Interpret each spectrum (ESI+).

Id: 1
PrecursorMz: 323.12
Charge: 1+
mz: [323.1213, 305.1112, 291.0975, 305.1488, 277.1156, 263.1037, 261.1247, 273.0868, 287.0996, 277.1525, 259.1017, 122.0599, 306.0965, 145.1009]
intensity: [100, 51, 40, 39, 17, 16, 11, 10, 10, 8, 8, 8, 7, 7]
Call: Low-mass fragments fit 145.1009 C11H13+. RT = 2.8 min

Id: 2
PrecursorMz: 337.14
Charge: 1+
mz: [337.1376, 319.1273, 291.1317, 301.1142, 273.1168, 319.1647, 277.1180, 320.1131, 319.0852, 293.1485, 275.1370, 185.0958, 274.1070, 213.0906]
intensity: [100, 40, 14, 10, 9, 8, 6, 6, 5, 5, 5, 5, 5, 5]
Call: Not annotated. RT = 2.8 min

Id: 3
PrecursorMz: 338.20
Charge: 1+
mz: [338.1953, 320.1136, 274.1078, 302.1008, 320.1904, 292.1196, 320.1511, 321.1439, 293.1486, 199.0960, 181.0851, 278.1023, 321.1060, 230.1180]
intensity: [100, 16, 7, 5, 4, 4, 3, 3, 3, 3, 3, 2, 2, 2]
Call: Likely metal adduct ion. Confidence 0.54. RT = 2.8 min

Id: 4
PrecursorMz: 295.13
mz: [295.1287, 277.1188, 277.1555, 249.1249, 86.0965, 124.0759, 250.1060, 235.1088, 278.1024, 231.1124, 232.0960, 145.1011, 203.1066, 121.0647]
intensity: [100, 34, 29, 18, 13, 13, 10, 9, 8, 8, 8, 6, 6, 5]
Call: Low-mass fragments fit 145.1011 C11H13+, 124.0759 C7H10NO+, 86.0965 C5H12N+. Often a marker: 86.0965 (leucine or isoleucine immonium); isomers are possible. RT = 2.8 min

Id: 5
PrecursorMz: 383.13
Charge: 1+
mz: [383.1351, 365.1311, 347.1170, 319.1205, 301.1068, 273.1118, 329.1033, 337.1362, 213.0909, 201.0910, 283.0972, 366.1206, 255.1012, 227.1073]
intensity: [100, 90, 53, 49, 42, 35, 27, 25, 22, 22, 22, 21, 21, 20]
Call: Probably not a sample metabolite as such: calcium adduct ion, CaC18H28O4Cl+. Confidence 0.62. RT = 2.9 min

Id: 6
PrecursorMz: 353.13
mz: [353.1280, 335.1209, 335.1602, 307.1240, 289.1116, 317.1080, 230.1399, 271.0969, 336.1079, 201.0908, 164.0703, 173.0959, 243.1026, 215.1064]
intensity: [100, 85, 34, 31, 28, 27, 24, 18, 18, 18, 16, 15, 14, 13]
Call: Likely metal adduct ion. Confidence 0.63. RT = 2.9 min

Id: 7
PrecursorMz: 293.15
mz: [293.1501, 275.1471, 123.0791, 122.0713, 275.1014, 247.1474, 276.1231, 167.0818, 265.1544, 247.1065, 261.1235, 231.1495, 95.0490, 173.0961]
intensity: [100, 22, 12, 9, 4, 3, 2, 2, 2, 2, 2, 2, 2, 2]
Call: No confident match or formula. RT = 2.9 min

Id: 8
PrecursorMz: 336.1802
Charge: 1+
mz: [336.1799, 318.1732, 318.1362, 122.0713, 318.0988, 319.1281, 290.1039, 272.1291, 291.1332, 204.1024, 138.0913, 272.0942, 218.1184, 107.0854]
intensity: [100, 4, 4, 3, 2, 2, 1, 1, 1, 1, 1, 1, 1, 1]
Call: Low-mass fragments fit 107.0854 C8H11+. RT = 2.9 min

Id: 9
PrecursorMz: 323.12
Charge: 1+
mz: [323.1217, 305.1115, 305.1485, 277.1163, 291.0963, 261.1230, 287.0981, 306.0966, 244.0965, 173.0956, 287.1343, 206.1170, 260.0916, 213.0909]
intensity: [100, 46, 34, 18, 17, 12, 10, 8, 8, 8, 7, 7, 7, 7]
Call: No annotation. RT = 2.9 min

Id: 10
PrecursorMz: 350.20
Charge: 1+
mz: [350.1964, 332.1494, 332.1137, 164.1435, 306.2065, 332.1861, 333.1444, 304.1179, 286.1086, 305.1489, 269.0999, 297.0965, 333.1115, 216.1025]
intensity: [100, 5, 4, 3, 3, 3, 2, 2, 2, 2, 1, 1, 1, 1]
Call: Low-mass fragments fit 164.1435 C11H18N+. RT = 2.9 min

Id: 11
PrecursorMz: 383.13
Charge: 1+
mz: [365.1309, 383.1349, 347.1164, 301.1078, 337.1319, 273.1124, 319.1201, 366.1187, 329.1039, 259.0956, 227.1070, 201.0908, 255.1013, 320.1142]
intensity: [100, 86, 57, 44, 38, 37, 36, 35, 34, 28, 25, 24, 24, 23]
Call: Probably not a sample metabolite as such: calcium adduct ion, CaC18H28O4Cl+. Confidence 0.62. RT = 3.0 min

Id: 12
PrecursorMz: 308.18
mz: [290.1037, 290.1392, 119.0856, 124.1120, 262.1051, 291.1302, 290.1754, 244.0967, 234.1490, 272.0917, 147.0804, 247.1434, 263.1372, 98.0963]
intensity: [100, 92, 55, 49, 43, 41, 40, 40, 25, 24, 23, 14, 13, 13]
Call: Low-mass fragments fit 124.1120 C8H14N+, 119.0856 C9H11+, 98.0963 C6H12N+. RT = 3.0 min

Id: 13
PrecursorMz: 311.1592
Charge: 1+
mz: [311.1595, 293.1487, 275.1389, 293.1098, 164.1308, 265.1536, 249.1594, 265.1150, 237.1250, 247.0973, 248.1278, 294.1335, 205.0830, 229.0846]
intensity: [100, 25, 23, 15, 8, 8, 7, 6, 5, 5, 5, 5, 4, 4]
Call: Unknown. RT = 3.0 min

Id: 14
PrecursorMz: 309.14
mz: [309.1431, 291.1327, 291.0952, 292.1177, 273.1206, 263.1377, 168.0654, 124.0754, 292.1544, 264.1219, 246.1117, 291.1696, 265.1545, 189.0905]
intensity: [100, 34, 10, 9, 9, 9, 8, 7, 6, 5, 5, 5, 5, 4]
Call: Likely metal adduct ion. Confidence 0.69. RT = 3.0 min

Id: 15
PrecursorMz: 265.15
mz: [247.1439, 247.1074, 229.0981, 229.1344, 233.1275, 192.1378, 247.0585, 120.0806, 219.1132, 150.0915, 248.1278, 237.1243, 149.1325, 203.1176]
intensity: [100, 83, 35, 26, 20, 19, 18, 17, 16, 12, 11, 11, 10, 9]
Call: Low-mass fragments fit 120.0806 C8H10N+. Often a marker: 120.0806 (phenylalanine immonium); isomers are possible. RT = 3.0 min

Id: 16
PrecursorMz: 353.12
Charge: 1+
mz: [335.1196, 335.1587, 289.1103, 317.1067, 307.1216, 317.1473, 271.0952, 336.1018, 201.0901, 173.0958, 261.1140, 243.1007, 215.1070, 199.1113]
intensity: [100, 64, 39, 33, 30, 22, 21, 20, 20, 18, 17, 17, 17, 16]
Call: Probably not a sample metabolite as such: calcium adduct ion, CaC15H25N2O3S+. Confidence 0.65. RT = 3.0 min

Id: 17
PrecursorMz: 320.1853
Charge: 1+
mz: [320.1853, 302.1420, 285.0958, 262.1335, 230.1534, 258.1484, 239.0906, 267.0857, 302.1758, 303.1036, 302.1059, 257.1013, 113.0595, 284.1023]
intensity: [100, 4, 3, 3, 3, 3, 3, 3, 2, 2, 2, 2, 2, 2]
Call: No annotation. RT = 3.0 min

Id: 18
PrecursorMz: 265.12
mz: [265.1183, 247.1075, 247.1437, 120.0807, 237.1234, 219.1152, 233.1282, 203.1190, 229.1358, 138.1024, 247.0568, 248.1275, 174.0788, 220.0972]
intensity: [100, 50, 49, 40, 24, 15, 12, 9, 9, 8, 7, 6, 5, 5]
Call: Low-mass fragments fit 138.1024 C7H12N3+, 120.0807 C8H10N+. Often a marker: 120.0807 (phenylalanine immonium); isomers are possible. RT = 3.0 min

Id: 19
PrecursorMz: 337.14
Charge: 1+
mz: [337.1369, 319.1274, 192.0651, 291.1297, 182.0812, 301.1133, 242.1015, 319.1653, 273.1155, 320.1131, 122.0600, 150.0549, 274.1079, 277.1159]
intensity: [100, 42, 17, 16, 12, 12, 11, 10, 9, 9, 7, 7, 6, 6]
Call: No annotation. RT = 3.0 min

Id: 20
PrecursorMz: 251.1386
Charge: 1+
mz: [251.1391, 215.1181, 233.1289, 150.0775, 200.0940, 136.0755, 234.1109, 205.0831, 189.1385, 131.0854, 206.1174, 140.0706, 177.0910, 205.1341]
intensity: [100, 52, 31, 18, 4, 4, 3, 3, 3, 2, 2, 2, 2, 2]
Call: Unknown. RT = 3.0 min

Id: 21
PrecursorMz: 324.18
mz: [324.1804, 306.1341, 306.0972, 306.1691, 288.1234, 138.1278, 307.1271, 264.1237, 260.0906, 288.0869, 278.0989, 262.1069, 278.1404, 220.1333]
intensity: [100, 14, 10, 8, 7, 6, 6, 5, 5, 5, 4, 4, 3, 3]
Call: Low-mass fragments fit 138.1278 C9H16N+. RT = 3.0 min

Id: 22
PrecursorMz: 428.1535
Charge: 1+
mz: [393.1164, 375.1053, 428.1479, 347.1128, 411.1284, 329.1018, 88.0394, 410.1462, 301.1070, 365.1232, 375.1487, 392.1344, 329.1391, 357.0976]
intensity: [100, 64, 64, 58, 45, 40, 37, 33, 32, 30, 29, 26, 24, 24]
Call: Low-mass fragments fit 88.0394 C3H6NO2+. RT = 3.0 min

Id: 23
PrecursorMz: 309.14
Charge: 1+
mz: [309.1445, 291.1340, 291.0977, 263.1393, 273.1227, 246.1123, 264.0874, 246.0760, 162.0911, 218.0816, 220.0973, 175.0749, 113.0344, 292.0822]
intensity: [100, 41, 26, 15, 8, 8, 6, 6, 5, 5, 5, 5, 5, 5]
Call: Low-mass fragments fit 113.0344 C4H5N2O2+. RT = 3.1 min

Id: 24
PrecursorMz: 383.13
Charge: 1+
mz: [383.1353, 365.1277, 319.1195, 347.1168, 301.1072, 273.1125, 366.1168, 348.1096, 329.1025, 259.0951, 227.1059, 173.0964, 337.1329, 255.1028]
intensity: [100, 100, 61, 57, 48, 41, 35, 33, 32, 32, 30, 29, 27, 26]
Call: Probably not a sample metabolite as such: calcium adduct ion, CaC18H28O4Cl+. Confidence 0.62. RT = 3.1 min

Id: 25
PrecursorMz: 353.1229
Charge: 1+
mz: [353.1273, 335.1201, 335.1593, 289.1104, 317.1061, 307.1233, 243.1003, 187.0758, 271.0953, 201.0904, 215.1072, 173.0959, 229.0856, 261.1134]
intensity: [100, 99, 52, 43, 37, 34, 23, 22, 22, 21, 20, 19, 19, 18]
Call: Unassigned. RT = 3.1 min

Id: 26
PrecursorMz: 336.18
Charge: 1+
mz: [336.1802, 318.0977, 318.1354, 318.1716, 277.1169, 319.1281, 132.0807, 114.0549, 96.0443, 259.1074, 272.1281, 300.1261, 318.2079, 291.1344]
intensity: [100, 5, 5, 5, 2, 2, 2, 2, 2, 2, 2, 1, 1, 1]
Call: Low-mass fragments fit 132.0807 C9H10N+, 114.0549 C5H8NO2+. RT = 3.1 min

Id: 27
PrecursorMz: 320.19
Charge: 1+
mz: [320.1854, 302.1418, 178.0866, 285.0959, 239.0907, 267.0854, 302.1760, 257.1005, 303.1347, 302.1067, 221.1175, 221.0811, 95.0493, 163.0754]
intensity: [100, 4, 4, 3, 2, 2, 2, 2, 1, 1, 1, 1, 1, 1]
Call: Low-mass fragments fit 95.0493 C6H7O+. RT = 3.1 min

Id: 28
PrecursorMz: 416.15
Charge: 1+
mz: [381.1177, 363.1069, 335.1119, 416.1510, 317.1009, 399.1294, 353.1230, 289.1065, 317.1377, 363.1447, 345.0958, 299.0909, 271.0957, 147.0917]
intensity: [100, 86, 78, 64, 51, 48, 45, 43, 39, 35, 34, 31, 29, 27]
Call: Low-mass fragments fit 147.0917 C9H11N2+. RT = 3.1 min

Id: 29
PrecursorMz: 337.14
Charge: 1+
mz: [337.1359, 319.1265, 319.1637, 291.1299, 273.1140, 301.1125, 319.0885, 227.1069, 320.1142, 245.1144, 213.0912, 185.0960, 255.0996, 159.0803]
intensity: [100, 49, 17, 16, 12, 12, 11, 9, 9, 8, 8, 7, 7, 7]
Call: Not annotated. RT = 3.1 min

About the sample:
Source given for the study: environmental samples
MS platform: Q Exactive
Study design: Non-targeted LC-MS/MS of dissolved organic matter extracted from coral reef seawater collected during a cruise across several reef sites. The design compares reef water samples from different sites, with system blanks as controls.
Sample metadata: setting: coral reef; material: coral reef seawater dissolved organic matter; extract: PPL solid phase extraction
Project: Coral Reef DOM - HRAMP
